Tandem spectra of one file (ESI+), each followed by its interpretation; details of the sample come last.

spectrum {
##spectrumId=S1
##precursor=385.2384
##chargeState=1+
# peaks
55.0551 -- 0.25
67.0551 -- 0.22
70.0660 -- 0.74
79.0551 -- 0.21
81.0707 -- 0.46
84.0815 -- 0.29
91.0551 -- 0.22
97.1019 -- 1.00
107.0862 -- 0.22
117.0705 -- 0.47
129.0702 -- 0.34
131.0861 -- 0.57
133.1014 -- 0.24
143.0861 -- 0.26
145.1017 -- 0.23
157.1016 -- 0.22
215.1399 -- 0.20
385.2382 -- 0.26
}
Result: Small ions: 157.1016 C12H13+, 145.1017 C11H13+, 143.0861 C11H11+, 133.1014 C10H13+, 131.0861 C10H11+, 129.0702 C10H9+, 117.0705 C9H9+, 107.0862 C8H11+, 97.1019 C7H13+, 91.0551 C7H7+, 84.0815 C5H10N+, 81.0707 C6H9+. It comes off at 1251 s.

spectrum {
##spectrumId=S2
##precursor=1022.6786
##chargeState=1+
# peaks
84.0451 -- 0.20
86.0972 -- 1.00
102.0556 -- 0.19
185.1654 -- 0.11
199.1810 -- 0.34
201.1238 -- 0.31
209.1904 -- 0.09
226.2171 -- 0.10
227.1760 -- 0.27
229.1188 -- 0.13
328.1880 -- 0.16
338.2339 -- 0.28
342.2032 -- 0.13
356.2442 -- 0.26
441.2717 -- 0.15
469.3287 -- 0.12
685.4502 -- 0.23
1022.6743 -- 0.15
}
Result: Likely formula C52H91N7O13 ([M+H]+, ion C52H92N7O13+). Class: Peptidomimetics. It comes off at 1241 s.
Peaks: 84.0451 C4H6NO+; 86.0972 C5H12N+; 102.0556 C4H8NO2+; 185.1654 C10H21N2O+; 199.1810 C11H23N2O+; 201.1238 C9H17N2O3+; 209.1904 C14H25O+; 226.2171 C14H28NO+; 227.1760 C12H23N2O2+; 229.1188 C10H17N2O4+; 328.1880 C15H26N3O5+; 338.2339 C19H32NO4+; 342.2032 C16H28N3O5+; 356.2442 C19H34NO5+; 469.3287 C25H45N2O6+; 1022.6743 precursor
Candidates for C52H91N7O13 [M+H]+, with the chance of each: Surfactin B, CC(C)CCCCCCCCC1CC(=O)NC(CCC(=O)O)C(=O)NC(CC(C)C)C(=O)NC(CC(C)C)C(=O)NC(C(C)C)C(=O)NC(CC(=O)O)C(=O)NC(CC(C)C)C(=O)NC(CC(C)C)C(=O)O1: 30%; CCC(C)CCCCCCCC1CC(=O)NC(CCC(=O)O)C(=O)NC(CC(C)C)C(=O)NC(CC(C)C)C(=O)NC(C(C)C)C(=O)NC(CC(=O)O)C(=O)NC(CC(C)C)C(=O)NC(CC(C)C)C(=O)O1: 17%; CCC(C)C1NC(=O)C(CC(C)C)NC(=O)C(CC(=O)O)NC(=O)C(C(C)C)NC(=O)C(CC(C)C)NC(=O)C(CC(C)C)NC(=O)C(CCC(=O)O)NC(=O)CC(CCCCCCCCC(C)C)OC1=O: 16%; Surfactin, CCCCCCCCCCCC1CC(=O)NC(CCC(=O)O)C(=O)NC(CC(C)C)C(=O)NC(CC(C)C)C(=O)NC(C(C)C)C(=O)NC(CC(=O)O)C(=O)NC(CC(C)C)C(=O)NC(CC(C)C)C(=O)O1: 9%; not listed: 28%

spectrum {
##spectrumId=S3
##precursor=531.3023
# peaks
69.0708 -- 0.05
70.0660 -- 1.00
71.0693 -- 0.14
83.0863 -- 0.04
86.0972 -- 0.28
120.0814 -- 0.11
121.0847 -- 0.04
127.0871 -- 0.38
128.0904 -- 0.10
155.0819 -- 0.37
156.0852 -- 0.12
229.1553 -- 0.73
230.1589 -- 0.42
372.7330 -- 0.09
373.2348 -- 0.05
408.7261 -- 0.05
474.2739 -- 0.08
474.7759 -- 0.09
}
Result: Ion formula probably C27H40N5O6+. What was isolated is the M+1 isotope of that ion. It comes off at 1255 s.

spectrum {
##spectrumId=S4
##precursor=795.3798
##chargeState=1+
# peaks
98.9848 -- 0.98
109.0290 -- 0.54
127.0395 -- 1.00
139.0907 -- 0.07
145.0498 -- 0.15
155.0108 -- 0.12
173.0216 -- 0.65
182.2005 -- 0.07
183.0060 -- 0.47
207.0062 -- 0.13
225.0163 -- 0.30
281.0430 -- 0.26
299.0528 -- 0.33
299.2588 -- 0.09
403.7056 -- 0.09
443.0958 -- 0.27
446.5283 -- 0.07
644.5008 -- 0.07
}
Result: Ion formula probably C33H64O19P+. It comes off at 1172 s.
Peaks: 98.9848 H4O4P+; 109.0290 C6H5O2+; 127.0395 C6H7O3+; 145.0498 C6H9O4+; 155.0108 C3H8O5P+; 173.0216 C3H10O6P+; 183.0060 C4H8O6P+; 207.0062 C6H8O6P+; 225.0163 C6H10O7P+; 281.0430 C9H14O8P+; 299.2588 C18H35O3+

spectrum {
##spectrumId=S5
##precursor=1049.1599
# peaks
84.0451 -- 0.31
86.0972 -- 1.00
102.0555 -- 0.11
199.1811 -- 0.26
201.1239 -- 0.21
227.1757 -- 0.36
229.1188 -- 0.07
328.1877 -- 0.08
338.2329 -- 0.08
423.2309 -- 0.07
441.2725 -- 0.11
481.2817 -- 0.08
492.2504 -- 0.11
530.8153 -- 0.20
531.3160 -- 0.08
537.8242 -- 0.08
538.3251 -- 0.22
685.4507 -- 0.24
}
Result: Small ions: 102.0555 C4H8NO2+, 86.0972 C5H12N+, 84.0451 C4H6NO+. It comes off at 1246 s.

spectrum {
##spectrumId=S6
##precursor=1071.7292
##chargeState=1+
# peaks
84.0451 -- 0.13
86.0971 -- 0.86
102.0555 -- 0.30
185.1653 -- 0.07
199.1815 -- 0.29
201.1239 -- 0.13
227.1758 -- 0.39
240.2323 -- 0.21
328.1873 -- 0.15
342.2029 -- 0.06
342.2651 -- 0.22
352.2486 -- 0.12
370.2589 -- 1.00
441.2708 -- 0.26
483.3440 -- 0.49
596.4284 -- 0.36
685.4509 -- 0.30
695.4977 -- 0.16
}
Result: Tentatively CCC(C)CCCCCCCCC(O)CC(=O)NC(CCC(=O)O)C(=O)NC(CC(C)C)C(=O)NC(CC(C)C)C(=O)NC(C(=O)NC(CC(=O)O)C(=O)NC(CC(C)C)C(=O)NC(CC(C)C)C(=O)O)C(C)C or a related isomer (C53H95N7O14, [M+NH4]+). Class: Carboxylic acids and derivatives. It comes off at 1038 s.
Peaks: 84.0451 C4H6NO+; 86.0971 C5H12N+; 102.0555 C4H8NO2+; 185.1653 C10H21N2O+; 199.1815 C11H23N2O+; 201.1239 C9H17N2O3+; 227.1758 C12H23N2O2+; 240.2323 C15H30NO+; 328.1873 C15H26N3O5+; 342.2029 C16H28N3O5+; 342.2651 C19H36NO4+; 370.2589 C18H34N4O4+•; 441.2708 C20H41O10+; 483.3440 C26H47N2O6+; 596.4284 C32H58N3O7+
Candidates for C53H95N7O14 [M+NH4]+, with the chance of each: CCC(C)CCCCCCCCC(O)CC(=O)NC(CCC(=O)O)C(=O)NC(CC(C)C)C(=O)NC(CC(C)C)C(=O)NC(C(=O)NC(CC(=O)O)C(=O)NC(CC(C)C)C(=O)NC(CC(C)C)C(=O)O)C(C)C: 20%; CC(C)CCCCCCCCCC(O)CC(=O)NC(CCC(=O)O)C(=O)NC(CC(C)C)C(=O)NC(CC(C)C)C(=O)NC(C(=O)NC(CC(=O)O)C(=O)NC(CC(C)C)C(=O)NC(CC(C)C)C(=O)O)C(C)C: 10%; Gageostatin B, CCC(C)CC(C)CCCCCC(O)CC(=O)NC(CCC(=O)O)C(=O)NC(CC(C)C)C(=O)NC(CC(C)C)C(=O)NC(C(=O)NC(CC(=O)O)C(=O)NC(CC(C)C)C(=O)NC(CC(C)C)C(=O)O)C(C)C: 5%; not listed: 65%

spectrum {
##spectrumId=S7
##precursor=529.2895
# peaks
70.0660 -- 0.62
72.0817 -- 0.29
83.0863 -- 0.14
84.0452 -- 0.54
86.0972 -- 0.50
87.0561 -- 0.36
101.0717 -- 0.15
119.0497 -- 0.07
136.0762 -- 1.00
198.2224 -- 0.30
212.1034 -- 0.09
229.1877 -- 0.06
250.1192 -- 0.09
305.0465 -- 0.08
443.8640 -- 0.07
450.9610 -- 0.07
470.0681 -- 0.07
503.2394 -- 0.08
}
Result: Small ions: 136.0762 C8H10NO+, 101.0717 C4H9N2O+, 87.0561 C3H7N2O+, 86.0972 C5H12N+, 84.0452 C4H6NO+, 83.0863 C6H11+. It comes off at 1245 s.

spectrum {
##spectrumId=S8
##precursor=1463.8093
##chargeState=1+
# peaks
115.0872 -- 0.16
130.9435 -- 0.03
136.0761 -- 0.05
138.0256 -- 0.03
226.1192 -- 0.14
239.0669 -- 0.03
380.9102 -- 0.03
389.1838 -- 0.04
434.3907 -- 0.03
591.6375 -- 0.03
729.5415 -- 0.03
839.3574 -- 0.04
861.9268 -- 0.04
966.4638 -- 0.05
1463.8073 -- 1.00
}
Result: Tentatively Plipistatin, CCCCCCCCCCCCCC(O)CC(=O)NC(CCC(=O)O)C(=O)NC(CCCN)C(=O)NC1Cc2ccc(cc2)OC(=O)C(C(C)CC)NC(=O)C(Cc2ccc(O)cc2)NC(=O)C(CCC(N)=O)NC(=O)C2CCCN2C(=O)C(C)NC(=O)C(CCC(=O)O)NC(=O)C(C(C)O)NC1=O or a related isomer (C72H110N12O20, [M+H]+). Class: Peptidomimetics. It comes off at 1253 s.
Peaks: 115.0872 C5H11N2O+; 136.0761 C8H10NO+; 226.1192 C10H16N3O3+; 239.0669 C10H11N2O5+; 1463.8073 precursor
Candidates for C72H110N12O20 [M+H]+, with the chance of each: Plipistatin, CCCCCCCCCCCCCC(O)CC(=O)NC(CCC(=O)O)C(=O)NC(CCCN)C(=O)NC1Cc2ccc(cc2)OC(=O)C(C(C)CC)NC(=O)C(Cc2ccc(O)cc2)NC(=O)C(CCC(N)=O)NC(=O)C2CCCN2C(=O)C(C)NC(=O)C(CCC(=O)O)NC(=O)C(C(C)O)NC1=O: 68%; not listed: 32%

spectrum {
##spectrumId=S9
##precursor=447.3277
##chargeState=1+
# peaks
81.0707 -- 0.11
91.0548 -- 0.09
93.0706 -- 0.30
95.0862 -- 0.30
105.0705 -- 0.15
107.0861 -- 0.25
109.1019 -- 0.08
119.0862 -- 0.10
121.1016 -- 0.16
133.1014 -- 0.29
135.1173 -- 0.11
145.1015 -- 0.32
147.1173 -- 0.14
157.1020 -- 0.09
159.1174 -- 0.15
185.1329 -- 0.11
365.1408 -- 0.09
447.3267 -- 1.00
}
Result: Ion formula probably C31H43O2+. This scan alone may not settle the call. It comes off at 1213 s.
Peaks: 81.0707 C6H9+; 91.0548 C7H7+; 93.0706 C7H9+; 95.0862 C7H11+; 105.0705 C8H9+; 107.0861 C8H11+; 109.1019 C8H13+; 119.0862 C9H11+; 121.1016 C9H13+; 133.1014 C10H13+; 135.1173 C10H15+; 145.1015 C11H13+; 147.1173 C11H15+; 157.1020 C12H13+; 159.1174 C12H15+; 185.1329 C14H17+; 447.3267 precursor

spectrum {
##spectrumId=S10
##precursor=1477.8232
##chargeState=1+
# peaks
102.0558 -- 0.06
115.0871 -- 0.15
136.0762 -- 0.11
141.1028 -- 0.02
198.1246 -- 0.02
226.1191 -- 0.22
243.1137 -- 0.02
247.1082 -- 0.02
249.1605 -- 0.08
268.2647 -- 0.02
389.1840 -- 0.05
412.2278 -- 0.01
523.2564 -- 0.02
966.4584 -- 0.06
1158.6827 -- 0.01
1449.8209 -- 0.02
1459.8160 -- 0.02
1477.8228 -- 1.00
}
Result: Tentatively CCCCCCCCCCCCCCC(O)CC(=O)NC(CCC(=O)O)C(=O)NC(CCCN)C(=O)NC1Cc2ccc(cc2)OC(=O)C(C(C)CC)NC(=O)C(Cc2ccc(O)cc2)NC(=O)C(CCC(N)=O)NC(=O)C2CCCN2C(=O)C(C)NC(=O)C(CCC(=O)O)NC(=O)C(C(C)O)NC1=O or a related isomer (C73H112N12O20, [M+H]+). Class: Peptidomimetics. It comes off at 1249 s.
Peaks: 102.0558 C4H8NO2+; 115.0871 C5H11N2O+; 136.0762 C8H10NO+; 141.1028 C7H13N2O+; 198.1246 C9H16N3O2+; 226.1191 C10H16N3O3+; 243.1137 C14H15N2O2+; 247.1082 C13H15N2O3+; 249.1605 C14H21N2O2+; 268.2647 C17H34NO+; 1459.8160 C73H111N12O19+ loss of H2O; 1477.8228 precursor
Candidates for C73H112N12O20 [M+H]+, with the chance of each: CCC(C)CCCCCCCCCCC(O)CC(=O)NC(CCC(=O)O)C(=O)NC(CCCN)C(=O)NC1Cc2ccc(cc2)OC(=O)C(C(C)CC)NC(=O)C(Cc2ccc(O)cc2)NC(=O)C(CCC(N)=O)NC(=O)C2CCCN2C(=O)C(C)NC(=O)C(CCC(=O)O)NC(=O)C(C(C)O)NC1=O: 18%; CCCCCCCCCCCCCCC(O)CC(=O)NC(CCC(=O)O)C(=O)NC(CCCN)C(=O)NC1Cc2ccc(cc2)OC(=O)C(C(C)CC)NC(=O)C(Cc2ccc(O)cc2)NC(=O)C(CCC(N)=O)NC(=O)C2CCCN2C(=O)C(C)NC(=O)C(CCC(=O)O)NC(=O)C(C(C)O)NC1=O: 7%; CCCCCCCCCCCC(C)CCC(O)C(=O)NC(CCC(=O)O)C(=O)NC(CCCN)C(=O)NC1Cc2ccc(cc2)OC(=O)C(C(C)CC)NC(=O)C(Cc2ccc(O)cc2)NC(=O)C(CCC(N)=O)NC(=O)C2CCCN2C(=O)C(C)NC(=O)C(CCC(=O)O)NC(=O)C(C(C)O)NC1=O: 4%; CCC(C)C1NC(=O)C(Cc2ccc(O)cc2)NC(=O)C(CCC(N)=O)NC(=O)C2CCCN2C(=O)C(C)NC(=O)C(CCC(=O)O)NC(=O)C(C(C)O)NC(=O)C(NC(=O)C(CCCN)NC(=O)C(CCC(=O)O)NC(=O)CC(O)CCCCCCCCCCCC(C)C)Cc2ccc(cc2)OC1=O (in silico): 3%; SNA-60-367-4, CCC1NC(=O)C(CCC(=O)O)NC(=O)C(C(C)O)NC(=O)C(NC(=O)C(CCCN)NC(=O)C(CCC(=O)O)NC(=O)CC(O)CCCCCCCCCCC(C)C)Cc2ccc(cc2)OC(=O)C(C(C)CC)NC(=O)C(Cc2ccc(O)cc2)NC(=O)C(CCC(N)=O)NC(=O)C2CCCN2C1=O: 3%; not listed: 65%

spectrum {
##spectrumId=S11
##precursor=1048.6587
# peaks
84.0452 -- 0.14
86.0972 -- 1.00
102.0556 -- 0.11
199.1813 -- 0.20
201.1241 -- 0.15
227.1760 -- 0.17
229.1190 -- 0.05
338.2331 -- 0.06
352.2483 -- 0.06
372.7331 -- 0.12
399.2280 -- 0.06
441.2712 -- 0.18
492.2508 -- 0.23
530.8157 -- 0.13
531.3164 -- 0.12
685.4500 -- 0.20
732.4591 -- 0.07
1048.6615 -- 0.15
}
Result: Small ions: 102.0556 C4H8NO2+, 86.0972 C5H12N+, 84.0452 C4H6NO+. It comes off at 1246 s.

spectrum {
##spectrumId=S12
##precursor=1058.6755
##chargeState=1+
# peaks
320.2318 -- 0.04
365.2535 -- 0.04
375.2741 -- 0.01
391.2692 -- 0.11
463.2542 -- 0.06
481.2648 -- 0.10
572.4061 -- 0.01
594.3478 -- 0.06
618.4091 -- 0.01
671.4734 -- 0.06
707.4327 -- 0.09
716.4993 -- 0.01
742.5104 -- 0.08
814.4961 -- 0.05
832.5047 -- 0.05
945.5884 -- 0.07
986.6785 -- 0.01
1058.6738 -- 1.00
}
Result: Likely formula C53H93N7O13 ([M+Na]+, ion C53H93N7NaO13+). Class: Peptidomimetics. It comes off at 1087 s.
Peaks: 320.2318 C16H31N3NaO2+; 365.2535 C17H34N4NaO3+; 1058.6738 precursor
Candidates for C53H93N7O13 [M+Na]+, with the chance of each: Surfactin C, CC(C)CCCCCCCCCC1CC(O)=NC(CCC(=O)O)C(O)=NC(CC(C)C)C(O)=NC(CC(C)C)C(O)=NC(C(C)C)C(O)=NC(CC(=O)O)C(O)=NC(CC(C)C)C(O)=NC(CC(C)C)C(=O)O1: 18%; CC(C)CCCCCCCCCCC1OC(=O)C(CC(C)C)NC(=O)C(CC(C)C)NC(=O)C(CC(=O)O)NC(=O)C(C(C)C)NC(=O)C(CC(C)C)NC(=O)C(CC(C)C)NC(=O)C(CCC(=O)O)NC1=O: 10%; CCCCCCCCCCCCC1CC(=O)NC(CCC(=O)O)C(=O)NC(CC(C)C)C(=O)NC(CC(C)C)C(=O)NC(C(C)C)C(=O)NC(CC(=O)O)C(=O)NC(CC(C)C)C(=O)NC(CC(C)C)C(=O)O1: 7%; CCC(C)CCCCCCCCC1CC(O)=NC(CCC(=O)O)C(O)=NC(CC(C)C)C(O)=NC(CC(C)C)C(O)=NC(C(C)C)C(O)=NC(CC(=O)O)C(O)=NC(CC(C)C)C(O)=NC(CC(C)C)C(=O)O1: 6%; CCC(C)CCCCCCCCC1CC(=O)NC(CCC(=O)O)C(=O)NC(CC(C)C)C(=O)NC(CC(C)C)C(=O)NC(C(C)C)C(=O)NC(CC(=O)O)C(=O)NC(CC(C)C)C(=O)NC(C(C)CC)C(=O)O1: 5%; not listed: 54%

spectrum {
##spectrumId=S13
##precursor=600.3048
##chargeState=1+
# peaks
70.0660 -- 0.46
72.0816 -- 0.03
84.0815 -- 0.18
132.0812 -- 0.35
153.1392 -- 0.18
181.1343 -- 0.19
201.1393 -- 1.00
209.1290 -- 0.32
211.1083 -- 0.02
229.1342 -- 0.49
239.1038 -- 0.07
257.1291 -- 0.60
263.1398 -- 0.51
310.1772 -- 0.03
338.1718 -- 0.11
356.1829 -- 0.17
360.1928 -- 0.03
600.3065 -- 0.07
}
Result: Likely formula C30H41N5O8 ([M+H]+, ion C30H42N5O8+). It comes off at 1255 s.
Peaks: 70.0660 C4H8N+; 84.0815 C5H10N+; 132.0812 C9H10N+; 153.1392 C9H17N2+; 181.1343 C10H17N2O+; 201.1393 C13H17N2+; 209.1290 C11H17N2O2+; 229.1342 C14H17N2O+; 239.1038 C11H15N2O4+; 257.1291 C15H17N2O2+; 263.1398 C14H19N2O3+; 338.1718 C16H24N3O5+; 356.1829 C16H26N3O6+; 600.3065 precursor

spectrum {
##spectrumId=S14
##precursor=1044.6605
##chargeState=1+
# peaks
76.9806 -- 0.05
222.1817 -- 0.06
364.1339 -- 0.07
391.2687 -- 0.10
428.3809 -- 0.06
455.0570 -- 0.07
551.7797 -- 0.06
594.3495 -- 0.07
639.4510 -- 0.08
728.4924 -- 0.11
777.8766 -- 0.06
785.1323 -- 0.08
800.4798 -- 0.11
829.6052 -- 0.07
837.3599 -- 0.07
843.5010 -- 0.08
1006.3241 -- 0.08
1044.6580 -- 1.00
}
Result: Likely formula C52H91N7O13 ([M+Na]+, ion C52H91N7NaO13+). Class: Peptidomimetics. It comes off at 1224 s.
Peaks: 222.1817 C9H24N3O3+; 1044.6580 precursor

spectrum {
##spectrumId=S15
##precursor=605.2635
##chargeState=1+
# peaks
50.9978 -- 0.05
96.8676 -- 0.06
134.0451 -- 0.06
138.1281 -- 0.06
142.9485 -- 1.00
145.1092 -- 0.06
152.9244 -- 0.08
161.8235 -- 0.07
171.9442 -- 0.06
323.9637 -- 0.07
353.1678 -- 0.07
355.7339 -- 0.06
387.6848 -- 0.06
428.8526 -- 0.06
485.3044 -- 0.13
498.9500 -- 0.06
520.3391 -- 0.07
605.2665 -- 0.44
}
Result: Small ions: 145.1092 C5H13N4O+, 138.1281 C9H16N+. It comes off at 1037 s.

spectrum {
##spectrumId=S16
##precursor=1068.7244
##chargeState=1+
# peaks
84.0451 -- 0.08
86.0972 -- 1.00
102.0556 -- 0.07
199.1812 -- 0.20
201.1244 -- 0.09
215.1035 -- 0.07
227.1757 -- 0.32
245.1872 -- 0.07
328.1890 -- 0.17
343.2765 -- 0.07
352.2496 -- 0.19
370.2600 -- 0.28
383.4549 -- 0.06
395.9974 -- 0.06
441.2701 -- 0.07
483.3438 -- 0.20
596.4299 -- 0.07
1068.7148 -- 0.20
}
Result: Small ions: 102.0556 C4H8NO2+, 86.0972 C5H12N+, 84.0451 C4H6NO+. It comes off at 1252 s.

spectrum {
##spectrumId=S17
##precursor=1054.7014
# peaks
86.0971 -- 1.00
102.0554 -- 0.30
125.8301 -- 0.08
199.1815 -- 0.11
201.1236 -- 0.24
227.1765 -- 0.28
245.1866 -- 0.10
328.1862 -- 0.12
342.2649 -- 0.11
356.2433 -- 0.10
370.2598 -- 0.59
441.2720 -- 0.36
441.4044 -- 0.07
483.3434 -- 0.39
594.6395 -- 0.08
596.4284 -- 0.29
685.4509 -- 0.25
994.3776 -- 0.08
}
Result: Tentatively CCC(C)CCCCCCCCC(O)CC(=O)NC(CCC(=O)O)C(=O)NC(CC(C)C)C(=O)NC(CC(C)C)C(=O)NC(C(=O)NC(CC(=O)O)C(=O)NC(CC(C)C)C(=O)NC(CC(C)C)C(=O)O)C(C)C or a related isomer (C53H95N7O14, [M+H]+). Class: Carboxylic acids and derivatives. It comes off at 1247 s.
Peaks: 86.0971 C5H12N+; 102.0554 C4H8NO2+; 199.1815 C11H23N2O+; 201.1236 C9H17N2O3+; 227.1765 C12H23N2O2+; 245.1866 C12H25N2O3+; 342.2649 C19H36NO4+; 370.2598 C20H36NO5+; 596.4284 C32H58N3O7+
Candidates for C53H95N7O14 [M+H]+, with the chance of each: CCC(C)CCCCCCCCC(O)CC(=O)NC(CCC(=O)O)C(=O)NC(CC(C)C)C(=O)NC(CC(C)C)C(=O)NC(C(=O)NC(CC(=O)O)C(=O)NC(CC(C)C)C(=O)NC(CC(C)C)C(=O)O)C(C)C: 11%; CC(C)CCCCCCCCCC(O)CC(=O)NC(CCC(=O)O)C(=O)NC(CC(C)C)C(=O)NC(CC(C)C)C(=O)NC(C(=O)NC(CC(=O)O)C(=O)NC(CC(C)C)C(=O)NC(CC(C)C)C(=O)O)C(C)C: 11%; Gageostatin B, CCC(C)CC(C)CCCCCC(O)CC(=O)NC(CCC(=O)O)C(=O)NC(CC(C)C)C(=O)NC(CC(C)C)C(=O)NC(C(=O)NC(CC(=O)O)C(=O)NC(CC(C)C)C(=O)NC(CC(C)C)C(=O)O)C(C)C: 5%; not listed: 73%

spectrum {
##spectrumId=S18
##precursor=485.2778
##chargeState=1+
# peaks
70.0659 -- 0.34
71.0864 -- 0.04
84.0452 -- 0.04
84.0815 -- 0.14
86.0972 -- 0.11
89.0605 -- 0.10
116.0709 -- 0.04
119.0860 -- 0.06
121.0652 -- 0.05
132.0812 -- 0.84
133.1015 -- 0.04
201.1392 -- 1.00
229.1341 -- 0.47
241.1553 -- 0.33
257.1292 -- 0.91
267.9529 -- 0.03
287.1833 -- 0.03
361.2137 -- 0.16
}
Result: Likely formula C26H36N4O5 ([M+H]+, ion C26H37N4O5+). It comes off at 1253 s.
Peaks: 70.0659 C4H8N+; 71.0864 C5H11+; 84.0815 C5H10N+; 86.0972 C5H12N+; 116.0709 C5H10NO2+; 119.0860 C9H11+; 121.0652 C8H9O+; 132.0812 C9H10N+; 201.1392 C13H17N2+; 229.1341 C14H17N2O+; 241.1553 C12H21N2O3+; 257.1292 C15H17N2O2+; 361.2137 C20H29N2O4+

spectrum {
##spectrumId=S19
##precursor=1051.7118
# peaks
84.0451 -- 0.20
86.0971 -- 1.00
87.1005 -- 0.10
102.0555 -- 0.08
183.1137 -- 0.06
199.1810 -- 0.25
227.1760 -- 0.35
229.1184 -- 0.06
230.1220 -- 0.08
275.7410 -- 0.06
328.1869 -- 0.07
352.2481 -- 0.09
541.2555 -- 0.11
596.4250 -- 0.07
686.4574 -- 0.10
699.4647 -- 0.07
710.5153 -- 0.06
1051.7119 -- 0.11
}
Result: Likely Surfactin D, CC(C)CCCCCCCCCCC1CC(=O)NC(CCC(=O)O)C(=O)NC(CC(C)C)C(=O)NC(CC(C)C)C(=O)NC(C(C)C)C(=O)NC(CC(=O)O)C(=O)NC(CC(C)C)C(=O)NC(CC(C)C)C(=O)O1 or a close isomer (C54H95N7O13, [M+H]+). What was isolated is the M+1 isotope of that ion. It comes off at 1246 s.

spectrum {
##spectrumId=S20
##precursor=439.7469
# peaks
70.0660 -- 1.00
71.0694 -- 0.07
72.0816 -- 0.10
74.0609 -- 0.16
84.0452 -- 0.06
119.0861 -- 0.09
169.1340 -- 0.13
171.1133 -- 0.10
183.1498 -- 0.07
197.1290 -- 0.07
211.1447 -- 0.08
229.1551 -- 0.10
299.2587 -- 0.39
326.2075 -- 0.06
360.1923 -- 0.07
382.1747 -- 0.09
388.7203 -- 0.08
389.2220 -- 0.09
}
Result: Small ions: 171.1133 C8H15N2O2+, 169.1340 C9H17N2O+, 119.0861 C9H11+, 84.0452 C4H6NO+. It comes off at 1256 s.

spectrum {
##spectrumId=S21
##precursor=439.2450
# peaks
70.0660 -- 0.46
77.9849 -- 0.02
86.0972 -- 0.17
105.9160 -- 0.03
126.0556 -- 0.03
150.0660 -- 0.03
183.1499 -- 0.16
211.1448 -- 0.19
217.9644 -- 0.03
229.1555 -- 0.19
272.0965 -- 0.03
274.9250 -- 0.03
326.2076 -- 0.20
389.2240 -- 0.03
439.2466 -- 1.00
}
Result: Small ions: 126.0556 C6H8NO2+, 86.0972 C5H12N+. It comes off at 1249 s.

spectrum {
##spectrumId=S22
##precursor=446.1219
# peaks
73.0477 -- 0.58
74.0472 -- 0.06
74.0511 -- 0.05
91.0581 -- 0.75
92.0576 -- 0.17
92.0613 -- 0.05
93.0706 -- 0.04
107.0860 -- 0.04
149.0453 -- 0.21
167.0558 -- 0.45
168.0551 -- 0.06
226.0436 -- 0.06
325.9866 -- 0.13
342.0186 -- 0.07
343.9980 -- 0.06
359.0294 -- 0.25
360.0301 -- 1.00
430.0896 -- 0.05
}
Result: Likely siloxane background ion. It comes off at 1079 s.

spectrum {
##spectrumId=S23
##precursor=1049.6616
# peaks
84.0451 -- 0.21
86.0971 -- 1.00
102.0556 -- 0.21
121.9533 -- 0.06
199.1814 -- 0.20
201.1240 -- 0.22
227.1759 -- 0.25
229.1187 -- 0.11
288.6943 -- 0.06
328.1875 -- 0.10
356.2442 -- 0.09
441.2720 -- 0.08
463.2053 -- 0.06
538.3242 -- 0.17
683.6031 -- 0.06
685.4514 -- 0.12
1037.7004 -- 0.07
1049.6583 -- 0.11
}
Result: Small ions: 102.0556 C4H8NO2+, 86.0971 C5H12N+, 84.0451 C4H6NO+. It comes off at 1247 s.

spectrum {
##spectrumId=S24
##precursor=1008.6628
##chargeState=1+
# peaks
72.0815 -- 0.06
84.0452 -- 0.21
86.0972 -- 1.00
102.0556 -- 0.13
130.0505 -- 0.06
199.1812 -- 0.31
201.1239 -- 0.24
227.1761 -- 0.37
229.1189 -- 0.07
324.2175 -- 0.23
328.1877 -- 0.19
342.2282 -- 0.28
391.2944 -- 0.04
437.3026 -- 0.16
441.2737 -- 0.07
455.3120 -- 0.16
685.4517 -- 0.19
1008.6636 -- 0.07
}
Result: Likely formula C51H89N7O13 ([M+H]+, ion C51H90N7O13+). Class: Peptidomimetics. It comes off at 1241 s.
Peaks: 72.0815 C4H10N+; 84.0452 C4H6NO+; 86.0972 C5H12N+; 102.0556 C4H8NO2+; 130.0505 C5H8NO3+; 199.1812 C11H23N2O+; 201.1239 C9H17N2O3+; 227.1761 C12H23N2O2+; 229.1189 C10H17N2O4+; 324.2175 C18H30NO4+; 328.1877 C15H26N3O5+; 342.2282 C18H32NO5+; 437.3026 C24H41N2O5+; 1008.6636 precursor
Candidates for C51H89N7O13 [M+H]+, with the chance of each: Surfactin A, CC(C)CCCCCCCC1CC(=O)NC(CCC(=O)O)C(=O)NC(CC(C)C)C(=O)NC(CC(C)C)C(=O)NC(C(C)C)C(=O)NC(CC(=O)O)C(=O)NC(CC(C)C)C(=O)NC(CC(C)C)C(=O)O1: 30%; CCC(C)CCCCCCC1CC(=O)NC(CCC(=O)O)C(=O)NC(CC(C)C)C(=O)NC(CC(C)C)C(=O)NC(C(C)C)C(=O)NC(CC(=O)O)C(=O)NC(CC(C)C)C(=O)NC(C(C)CC)C(=O)O1: 16%; CCC(C)CCCCCCC1CC(=O)NC(CCC(=O)O)C(=O)NC(CC(C)C)C(=O)NC(CC(C)C)C(=O)NC(C(C)C)C(=O)NC(CC(=O)O)C(=O)NC(CC(C)C)C(=O)NC(CC(C)C)C(=O)O1: 16%; CCC(C)C1NC(=O)C(CC(C)C)NC(=O)C(CC(=O)O)NC(=O)C(C(C)C)NC(=O)C(CC(C)C)NC(=O)C(CC(C)C)NC(=O)C(CCC(=O)O)NC(=O)CC(CCCCCCCC(C)C)OC1=O: 13%; not listed: 25%

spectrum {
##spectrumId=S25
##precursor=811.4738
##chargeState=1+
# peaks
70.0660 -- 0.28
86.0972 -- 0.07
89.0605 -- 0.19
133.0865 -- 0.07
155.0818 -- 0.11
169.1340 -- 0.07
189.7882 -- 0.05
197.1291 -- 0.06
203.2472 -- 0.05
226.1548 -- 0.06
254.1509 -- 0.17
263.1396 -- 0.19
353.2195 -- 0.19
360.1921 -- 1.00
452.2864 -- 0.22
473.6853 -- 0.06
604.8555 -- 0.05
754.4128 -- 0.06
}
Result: Small ions: 169.1340 C9H17N2O+, 155.0818 C7H11N2O2+, 133.0865 C6H13O3+, 89.0605 C4H9O2+, 86.0972 C5H12N+. It comes off at 1253 s.

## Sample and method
Source: Bacillus amyloliquefaciens
Mass spectrometer: Q Exactive
Study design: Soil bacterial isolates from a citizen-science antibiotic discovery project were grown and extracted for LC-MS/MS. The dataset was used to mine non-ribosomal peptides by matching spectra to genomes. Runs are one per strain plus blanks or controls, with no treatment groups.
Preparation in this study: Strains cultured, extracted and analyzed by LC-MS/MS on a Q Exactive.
This injection: strain: GZYCT-4
Project: Tiny Earth JGI strains Batch 1
